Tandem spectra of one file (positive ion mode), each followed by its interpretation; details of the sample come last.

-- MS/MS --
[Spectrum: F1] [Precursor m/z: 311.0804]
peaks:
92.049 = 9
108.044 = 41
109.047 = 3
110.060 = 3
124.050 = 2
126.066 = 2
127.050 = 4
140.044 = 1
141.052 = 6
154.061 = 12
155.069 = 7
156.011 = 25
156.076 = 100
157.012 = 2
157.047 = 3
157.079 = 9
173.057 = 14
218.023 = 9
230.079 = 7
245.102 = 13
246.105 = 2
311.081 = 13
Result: Likely Sulfadimethoxine, COc1cc(NS(=O)(=O)c2ccc(N)cc2)nc(OC)n1 (C12H14N4O4S, [M+H]+). Class: Benzene and substituted derivatives. RT 3.8 min.
Possible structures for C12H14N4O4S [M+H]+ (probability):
  Sulfadimethoxine, COc1cc(NS(=O)(=O)c2ccc(N)cc2)nc(OC)n1: 0.79
  sulphamoprine, COc1cc(OC)nc(NS(=O)(=O)c2ccc(N)cc2)n1: 0.09
  Sulfadoxine, COc1ncnc(NS(=O)(=O)c2ccc(N)cc2)c1OC: 0.05
  none of these: 0.07
Assigned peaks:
  92.049: C6H6N+ from *c1ccc(N)cc1
  108.044: C6H6NO+
  154.061: C6H8N3O2+ from *Nc1cc(OC)nc(OC)n1
  156.011: C6H6NO2S+ from *S(=O)(=O)c1ccc(N)cc1
  156.076: C6H10N3O2+ from *Nc1cc(OC)nc(OC)n1
  173.057: C9H7N3O+•
  218.023: C6H8N3O4S+ from *S(=O)(=O)Nc1cc(OC)nc(OC)n1
  245.102: C12H13N4O2+ loss of H2O2S
  311.081: C12H15N4O4S+ (precursor)

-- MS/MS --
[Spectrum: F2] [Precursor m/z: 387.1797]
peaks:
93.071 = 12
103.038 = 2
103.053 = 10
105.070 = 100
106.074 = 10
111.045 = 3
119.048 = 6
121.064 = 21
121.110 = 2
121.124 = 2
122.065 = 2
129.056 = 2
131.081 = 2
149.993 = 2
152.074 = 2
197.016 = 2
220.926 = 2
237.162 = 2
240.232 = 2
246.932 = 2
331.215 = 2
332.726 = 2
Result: Likely formula C22H26O6 ([M+H]+, ion C22H27O6+). This scan alone may not settle the call. RT 5.3 min.
Possible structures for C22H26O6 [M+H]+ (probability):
  Cc1ccc(C2OC3COC(c4ccc(C)cc4)OC3C(C(O)CO)O2)cc1: 0.33
  Cc1ccc(C2OCC(C(O)C(O)C3COC(c4ccc(C)cc4)O3)O2)cc1: 0.10
  Cc1ccc(C2OC3COC(c4ccccc4C)OC3C(C(O)CO)O2)cc1: 0.05
  Cc1cccc(C2OC3COC(c4cccc(C)c4)OC3C(C(O)CO)O2)c1: 0.04
  Cc1ccccc1C1OC2COC(c3ccccc3C)OC2C(C(O)CO)O1: 0.03
  none of these: 0.45
Assigned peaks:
  103.053: C8H7+
  105.070: C8H9+
  119.048: C8H7O+
  121.064: C8H9O+

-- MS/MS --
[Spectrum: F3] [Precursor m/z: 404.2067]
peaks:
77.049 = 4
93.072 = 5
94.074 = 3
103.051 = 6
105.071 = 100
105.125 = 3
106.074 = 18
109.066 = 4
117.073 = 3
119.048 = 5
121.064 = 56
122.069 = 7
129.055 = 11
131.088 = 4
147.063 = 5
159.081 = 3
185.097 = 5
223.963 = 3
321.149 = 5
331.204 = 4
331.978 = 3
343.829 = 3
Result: Ion formula probably C22H30NO6+. This scan alone may not settle the call. RT 5.3 min.
Assigned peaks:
  105.071: C8H9+
  121.064: C8H9O+
  185.097: C13H13O+
  321.149: C21H21O3+ loss of CH9NO3

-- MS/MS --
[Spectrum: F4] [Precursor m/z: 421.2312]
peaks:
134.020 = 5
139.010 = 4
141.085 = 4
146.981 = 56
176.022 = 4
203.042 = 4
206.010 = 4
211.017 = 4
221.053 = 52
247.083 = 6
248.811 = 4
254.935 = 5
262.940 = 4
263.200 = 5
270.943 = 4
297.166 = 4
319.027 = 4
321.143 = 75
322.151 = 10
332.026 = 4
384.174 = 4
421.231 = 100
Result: Tentatively Tri(butoxyethyl)phosphate, CCCCOCCOP(=O)(OCCOCCCC)OCCOCCCC (C18H39O7P, [M+Na]+). Class: Organic phosphoric acids and derivatives. RT 6.7 min.
Possible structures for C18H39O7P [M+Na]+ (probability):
  Tri(butoxyethyl)phosphate, CCCCOCCOP(=O)(OCCOCCCC)OCCOCCCC: 0.69
  none of these: 0.31
Assigned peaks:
  146.981: C2H5NaO4P+
  263.200: C17H27O2+
  321.143: C12H27NaO6P+
  421.231: C18H39NaO7P+ (precursor)

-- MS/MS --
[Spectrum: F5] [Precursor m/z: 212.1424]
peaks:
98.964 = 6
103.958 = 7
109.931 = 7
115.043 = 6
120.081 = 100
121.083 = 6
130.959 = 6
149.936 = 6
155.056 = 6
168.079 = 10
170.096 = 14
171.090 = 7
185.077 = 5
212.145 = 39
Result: Ion formula probably C15H18N+. RT 6.9 min.
Assigned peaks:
  120.081: C8H10N+ loss of C7H8
  170.096: C12H12N+ loss of C3H6
  212.145: C15H18N+ (precursor)

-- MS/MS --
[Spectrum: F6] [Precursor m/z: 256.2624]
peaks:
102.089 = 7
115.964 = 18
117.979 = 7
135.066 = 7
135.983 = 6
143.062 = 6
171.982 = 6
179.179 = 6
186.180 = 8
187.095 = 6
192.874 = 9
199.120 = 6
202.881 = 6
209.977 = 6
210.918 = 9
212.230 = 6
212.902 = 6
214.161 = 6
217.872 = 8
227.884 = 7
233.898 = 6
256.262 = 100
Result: Ion formula probably C16H34NO+. This scan alone may not settle the call. RT 7.7 min.

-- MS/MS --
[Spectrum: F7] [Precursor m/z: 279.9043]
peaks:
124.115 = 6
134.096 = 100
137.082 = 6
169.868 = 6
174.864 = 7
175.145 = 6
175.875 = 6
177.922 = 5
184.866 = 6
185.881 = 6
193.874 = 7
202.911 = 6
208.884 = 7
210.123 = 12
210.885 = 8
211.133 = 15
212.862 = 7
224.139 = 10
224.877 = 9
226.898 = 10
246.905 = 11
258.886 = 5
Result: Likely inorganic or metal-containing ion. RT 8.2 min.

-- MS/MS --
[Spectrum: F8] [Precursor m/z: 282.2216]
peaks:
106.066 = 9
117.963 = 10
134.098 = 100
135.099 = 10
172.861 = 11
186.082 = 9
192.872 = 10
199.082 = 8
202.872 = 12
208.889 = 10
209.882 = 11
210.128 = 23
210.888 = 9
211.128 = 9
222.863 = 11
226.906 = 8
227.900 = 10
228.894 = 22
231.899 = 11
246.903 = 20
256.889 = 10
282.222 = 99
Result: Ion formula C20H28N+; adduct and structure open. This scan alone may not settle the call. RT 8.2 min.

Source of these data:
MS platform: impact
Run type: blank
Method: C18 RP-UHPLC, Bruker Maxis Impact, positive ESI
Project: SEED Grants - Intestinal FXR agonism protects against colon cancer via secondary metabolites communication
Keywords: SEED Grants, Mouse, GNPS, Metabolomics
MassIVE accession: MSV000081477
